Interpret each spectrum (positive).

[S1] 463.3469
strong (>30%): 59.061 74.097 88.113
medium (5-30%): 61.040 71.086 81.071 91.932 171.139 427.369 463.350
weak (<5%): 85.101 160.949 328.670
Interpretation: Small ions: 88.113 C5H14N+, 81.071 C6H9+, 74.097 C4H12N+, 71.086 C5H11+, 59.061 C2H7N2+. It comes off at 522 s.

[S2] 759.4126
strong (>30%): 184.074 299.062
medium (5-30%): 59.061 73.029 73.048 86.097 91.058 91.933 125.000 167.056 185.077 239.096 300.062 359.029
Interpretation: Small ions: 86.097 C5H12N+, 73.029 C3H5O2+, 59.061 C2H7N2+. It comes off at 365 s.

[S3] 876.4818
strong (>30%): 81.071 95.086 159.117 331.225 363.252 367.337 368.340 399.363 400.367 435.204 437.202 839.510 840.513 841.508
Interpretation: Losses from the precursor: HCl to 840.513. Small ions: 95.086 C7H11+, 81.071 C6H9+. It comes off at 943 s.

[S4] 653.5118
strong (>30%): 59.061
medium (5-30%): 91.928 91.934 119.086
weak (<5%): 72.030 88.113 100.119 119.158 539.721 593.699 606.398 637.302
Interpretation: Small ions: 59.061 C2H7N2+. Formula candidates: C37H69N2O7+, score 0.11. It comes off at 579 s.

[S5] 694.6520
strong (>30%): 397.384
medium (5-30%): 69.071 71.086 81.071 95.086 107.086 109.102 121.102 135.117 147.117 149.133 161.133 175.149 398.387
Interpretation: C47H84NO2+; most likely C47H80O2 as [M+NH4]+. No structure assigned. Estimated probability 0.93. It comes off at 1035 s.
Peaks:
- 397.384 = C29H49+
- 175.149 = C13H19+
- 161.133 = C12H17+
- 149.133 = C11H17+
- 147.117 = C11H15+
- 135.117 = C10H15+
- 121.102 = C9H13+
- 109.102 = C8H13+
- 107.086 = C8H11+
- 95.086 = C7H11+
- 81.071 = C6H9+
- 71.086 = C5H11+
- 69.071 = C5H9+
Structure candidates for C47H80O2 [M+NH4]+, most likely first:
- CCCCCCCCC=CCC=CCCCCC(=O)OC1CCC2(C)C(=CCC3C2CCC2(C)C(C(C)CCC(CC)C(C)C)CCC32)C1 (in silico): 0.12
- CCCCCCCCCC=CC=CCCCCCC(=O)OC1CCC2(C)C(=CCC3C2CCC2(C)C(C(C)CCC(C)C(C)C)CCC32)C1: 0.04
- CCCCCC1CC1CC1CC1CCCCCCCC(=O)OC1CCC2(C)C(=CCC3C2CCC2(C)C(C(C)CCCC(C)C)CCC32)C1: 0.03
- none of these: 0.81

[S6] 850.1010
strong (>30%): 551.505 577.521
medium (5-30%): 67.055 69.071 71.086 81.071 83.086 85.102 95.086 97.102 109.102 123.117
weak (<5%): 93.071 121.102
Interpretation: Small ions: 123.117 C9H15+, 109.102 C8H13+, 97.102 C7H13+, 95.086 C7H11+, 85.102 C6H13+, 83.086 C6H11+, 81.071 C6H9+, 71.086 C5H11+, 69.071 C5H9+, 67.055 C5H7+. It comes off at 1008 s.

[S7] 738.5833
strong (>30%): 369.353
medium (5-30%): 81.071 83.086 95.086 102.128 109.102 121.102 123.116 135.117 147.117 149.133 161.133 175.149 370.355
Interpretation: Small ions: 121.102 C9H13+, 109.102 C8H13+, 102.128 C6H16N+, 95.086 C7H11+, 83.086 C6H11+, 81.071 C6H9+. It comes off at 1009 s.

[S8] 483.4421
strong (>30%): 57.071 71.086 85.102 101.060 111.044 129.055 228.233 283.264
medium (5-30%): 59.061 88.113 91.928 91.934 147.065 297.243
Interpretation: C30H59O4+; most likely C30H58O4 as [M+H]+. No structure assigned. Likely class: Fatty Acyls. Estimated probability 0.97. It comes off at 586 s.
Peaks:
- 297.243 = C18H33O3+
- 283.264 = C18H35O2+
- 147.065 = C6H11O4+
- 129.055 = C6H9O3+
- 111.044 = C6H7O2+
- 101.060 = C5H9O2+
- 85.102 = C6H13+
- 71.086 = C5H11+
- 57.071 = C4H9+
Structure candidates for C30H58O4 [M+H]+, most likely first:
- bis(10-methylundecyl) hexanedioate, CC(C)CCCCCCCCCOC(=O)CCCCC(=O)OCCCCCCCCCC(C)C: 0.12
- didodecyl hexanedioate, CCCCCCCCCCCCOC(=O)CCCCC(=O)OCCCCCCCCCCCC: 0.08
- bis(2-butyloctyl) hexanedioate, CCCCCCC(CCCC)COC(=O)CCCCC(=O)OCC(CCCC)CCCCCC: 0.04
- bis(2-ethyldecyl) hexanedioate, CCCCCCCCC(CC)COC(=O)CCCCC(=O)OCC(CC)CCCCCCCC: 0.03
- none of these: 0.73

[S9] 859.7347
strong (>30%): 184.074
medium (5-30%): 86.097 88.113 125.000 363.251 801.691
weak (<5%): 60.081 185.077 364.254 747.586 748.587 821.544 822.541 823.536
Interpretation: Small ions: 88.113 C5H14N+, 86.097 C5H12N+. It comes off at 861 s.

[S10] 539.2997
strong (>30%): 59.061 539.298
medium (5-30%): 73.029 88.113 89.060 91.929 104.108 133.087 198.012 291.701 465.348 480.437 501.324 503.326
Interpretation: Small ions: 104.108 C5H14NO+, 89.060 C4H9O2+, 88.113 C5H14N+, 73.029 C3H5O2+, 59.061 C2H7N2+. It comes off at 421 s.

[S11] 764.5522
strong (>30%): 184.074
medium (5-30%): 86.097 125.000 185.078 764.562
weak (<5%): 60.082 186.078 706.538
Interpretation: Ion formula probably C40H79NO10P+. Estimated probability 0.59. It comes off at 731 s.
Peaks:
- 125.000 = C2H6O4P+
- 86.097 = C5H12N+

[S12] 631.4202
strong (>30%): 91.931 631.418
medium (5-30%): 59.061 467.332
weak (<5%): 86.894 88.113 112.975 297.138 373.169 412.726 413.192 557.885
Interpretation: Small ions: 88.113 C5H14N+, 59.061 C2H7N2+. It comes off at 511 s.

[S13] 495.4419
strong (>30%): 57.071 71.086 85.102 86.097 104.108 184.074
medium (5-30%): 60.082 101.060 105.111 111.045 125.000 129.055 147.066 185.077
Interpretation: Small ions: 104.108 C5H14NO+, 86.097 C5H12N+, 85.102 C6H13+, 71.086 C5H11+, 60.082 C3H10N+, 57.071 C4H9+. It comes off at 319 s.

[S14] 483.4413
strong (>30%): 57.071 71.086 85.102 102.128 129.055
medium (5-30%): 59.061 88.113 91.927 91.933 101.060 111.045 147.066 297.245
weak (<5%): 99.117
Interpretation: C30H59O4+; most likely C30H58O4 as [M+H]+. No structure assigned. This scan alone may not settle the call. Estimated probability 0.91. It comes off at 766 s.
Peaks:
- 297.245 = C18H33O3+
- 147.066 = C6H11O4+
- 129.055 = C6H9O3+
- 111.045 = C6H7O2+
- 101.060 = C5H9O2+
- 99.117 = C7H15+
- 85.102 = C6H13+
- 71.086 = C5H11+
- 57.071 = C4H9+
Structure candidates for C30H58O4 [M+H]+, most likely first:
- bis(10-methylundecyl) hexanedioate, CC(C)CCCCCCCCCOC(=O)CCCCC(=O)OCCCCCCCCCC(C)C: 0.21
- didodecyl hexanedioate, CCCCCCCCCCCCOC(=O)CCCCC(=O)OCCCCCCCCCCCC: 0.08
- bis(2-ethyldecyl) hexanedioate, CCCCCCCCC(CC)COC(=O)CCCCC(=O)OCC(CC)CCCCCCCC: 0.04
- bis(2-butyloctyl) hexanedioate, CCCCCCC(CCCC)COC(=O)CCCCC(=O)OCC(CCCC)CCCCCC: 0.04
- none of these: 0.63

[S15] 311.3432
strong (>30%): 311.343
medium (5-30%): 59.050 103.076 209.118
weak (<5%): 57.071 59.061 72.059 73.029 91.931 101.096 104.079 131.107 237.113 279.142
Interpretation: Small ions: 73.029 C3H5O2+, 59.061 C2H7N2+, 59.050 C3H7O+, 57.071 C4H9+. It comes off at 366 s.

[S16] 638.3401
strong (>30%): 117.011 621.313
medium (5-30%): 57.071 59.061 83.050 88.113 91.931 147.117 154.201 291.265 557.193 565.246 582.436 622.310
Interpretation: Losses from the precursor: NH3 to 621.313. Small ions: 147.117 C11H15+, 88.113 C5H14N+, 59.061 C2H7N2+, 57.071 C4H9+. Formula candidates: C36H46F2N3O5+, score 0.10. It comes off at 455 s.

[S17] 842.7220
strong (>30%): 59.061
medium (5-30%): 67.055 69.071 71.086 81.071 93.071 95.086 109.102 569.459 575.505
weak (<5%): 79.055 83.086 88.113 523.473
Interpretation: Ion formula probably C53H96NO6+. Much of the strong signal is not assigned to this ion. It comes off at 946 s.

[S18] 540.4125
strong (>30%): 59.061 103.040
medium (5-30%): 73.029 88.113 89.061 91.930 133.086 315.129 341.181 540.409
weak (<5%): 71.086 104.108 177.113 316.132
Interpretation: Small ions: 103.040 C4H7O3+, 89.061 C4H9O2+, 88.113 C5H14N+, 73.029 C3H5O2+, 59.061 C2H7N2+. It comes off at 274 s.

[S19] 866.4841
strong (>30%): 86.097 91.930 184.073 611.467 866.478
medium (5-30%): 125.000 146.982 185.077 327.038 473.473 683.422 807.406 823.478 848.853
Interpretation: Small ions: 86.097 C5H12N+. It comes off at 511 s.

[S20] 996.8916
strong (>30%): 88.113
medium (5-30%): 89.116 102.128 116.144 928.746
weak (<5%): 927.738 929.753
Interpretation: Small ions: 116.144 C7H18N+, 102.128 C6H16N+, 88.113 C5H14N+. It comes off at 974 s.

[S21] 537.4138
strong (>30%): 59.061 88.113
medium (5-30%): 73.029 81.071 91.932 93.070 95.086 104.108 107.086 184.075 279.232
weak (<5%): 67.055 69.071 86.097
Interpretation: Small ions: 104.108 C5H14NO+, 95.086 C7H11+, 93.070 C7H9+, 88.113 C5H14N+, 81.071 C6H9+, 73.029 C3H5O2+, 59.061 C2H7N2+. It comes off at 284 s.

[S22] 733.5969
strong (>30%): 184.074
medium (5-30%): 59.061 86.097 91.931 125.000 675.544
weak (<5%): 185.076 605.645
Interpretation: Small ions: 86.097 C5H12N+, 59.061 C2H7N2+. It comes off at 608 s.

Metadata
Species: Homo sapiens
Mass spectrometer: Q-Exactive
Preparation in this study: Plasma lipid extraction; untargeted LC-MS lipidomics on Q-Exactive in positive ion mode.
Clinical group: normal control
Material: plasma
Method: positive mode LC-MS, Q-Exactive
Data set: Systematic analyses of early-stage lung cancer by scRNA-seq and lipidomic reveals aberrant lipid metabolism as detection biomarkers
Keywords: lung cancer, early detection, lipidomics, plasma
